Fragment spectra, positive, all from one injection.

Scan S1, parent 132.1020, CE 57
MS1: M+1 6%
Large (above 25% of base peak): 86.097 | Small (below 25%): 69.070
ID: The ion is C6H14NO2+. May be an in-source fragment. Estimated probability 1.00. Retention 85 s.
Peaks:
- m/z 86.097 C5H12N+
- m/z 69.070 C5H9+

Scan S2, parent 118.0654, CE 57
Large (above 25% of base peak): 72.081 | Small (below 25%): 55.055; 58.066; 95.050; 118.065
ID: The ion is C8H8N+. A better scan would help confirm this. Some main peaks are unassigned, so the spectrum may be mixed. The spectrum may be mixed. Retention 85 s.

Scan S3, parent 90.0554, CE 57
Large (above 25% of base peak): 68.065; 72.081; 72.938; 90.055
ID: Best ion formula, uncertain: C3H8NO2+. A better scan would help confirm this. Some main peaks are unassigned, so the spectrum may be mixed. Retention 86 s.

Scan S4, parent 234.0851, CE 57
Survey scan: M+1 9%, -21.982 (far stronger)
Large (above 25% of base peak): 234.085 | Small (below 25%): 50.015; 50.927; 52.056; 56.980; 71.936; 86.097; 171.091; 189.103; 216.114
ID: The ion is C9H13N3NaO3+. Another ion of the same compound would help confirm this. Retention 87 s.

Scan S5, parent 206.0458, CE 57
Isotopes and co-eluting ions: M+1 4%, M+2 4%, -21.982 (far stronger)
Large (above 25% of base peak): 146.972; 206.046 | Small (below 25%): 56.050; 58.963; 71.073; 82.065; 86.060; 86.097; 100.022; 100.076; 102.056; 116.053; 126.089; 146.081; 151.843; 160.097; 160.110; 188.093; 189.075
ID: Likely choline sulfate, C[N+](C)(C)CCOS(=O)(=O)[O-] (C5H13NO4S, [M+Na]+). Class: Organic sulfuric acids and derivatives. Estimated probability 0.72. Retention 89 s.
Peaks:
- m/z 206.046 C5H13NNaO4S+ (precursor)
- m/z 146.972 C2H4NaO4S+
- m/z 126.089 C5H13NNaO+ (piece *OCC[N+](C)(C)C)
- m/z 102.056 C4H8NO2+
- m/z 100.076 C5H10NO+
- m/z 100.022 C4H6NS+
- m/z 86.097 C5H12N+
- m/z 86.060 C4H8NO+
- m/z 82.065 C5H8N+
- m/z 56.050 C3H6N+
Possible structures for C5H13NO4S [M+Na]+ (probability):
- 72% choline sulfate, C[N+](C)(C)CCOS(=O)(=O)[O-]
- 28% other

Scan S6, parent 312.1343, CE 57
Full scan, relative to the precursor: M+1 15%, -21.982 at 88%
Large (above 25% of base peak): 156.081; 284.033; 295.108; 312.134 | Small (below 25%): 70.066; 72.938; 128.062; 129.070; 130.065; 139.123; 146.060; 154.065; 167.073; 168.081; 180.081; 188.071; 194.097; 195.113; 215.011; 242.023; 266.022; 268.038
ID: Best ion formula, uncertain: C17H18N3O3+. The call may need more than this one scan. Estimated probability 0.82. Retention 90 s.
Peaks:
- m/z 312.134 C17H18N3O3+ (precursor)
- m/z 295.108 C17H15N2O3+
- m/z 194.097 C14H12N+
- m/z 188.071 C11H10NO2+
- m/z 180.081 C13H10N+
- m/z 168.081 C12H10N+
- m/z 167.073 C12H9N+•
- m/z 156.081 C11H10N+
- m/z 154.065 C11H8N+
- m/z 146.060 C9H8NO+
- m/z 130.065 C9H8N+
- m/z 129.070 C10H9+
- m/z 128.062 C10H8+•
- m/z 70.066 C4H8N+

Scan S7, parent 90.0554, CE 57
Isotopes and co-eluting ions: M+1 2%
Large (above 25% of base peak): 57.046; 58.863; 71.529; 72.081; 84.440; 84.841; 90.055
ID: Best ion formula, uncertain: C3H8NO2+. A better scan would help confirm this. Some main peaks are unassigned, so the spectrum may be mixed. Retention 91 s.

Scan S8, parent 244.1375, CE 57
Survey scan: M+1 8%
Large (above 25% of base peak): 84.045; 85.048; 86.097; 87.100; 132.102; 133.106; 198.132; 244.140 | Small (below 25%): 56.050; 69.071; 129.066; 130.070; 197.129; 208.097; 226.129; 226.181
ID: The ion is C11H19N2O4+. The selected precursor is its M+1 isotope peak. Retention 92 s.

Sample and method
Instrument: Thermo Q Exactive HF hybrid Orbitrap
This injection: treatment: Pinacidilmonohydrate; dose: 20 µM; run type: medium control; material: bacterial growth medium; medium: Brain Heart Infusion; sample source: bacterial growth media
Study: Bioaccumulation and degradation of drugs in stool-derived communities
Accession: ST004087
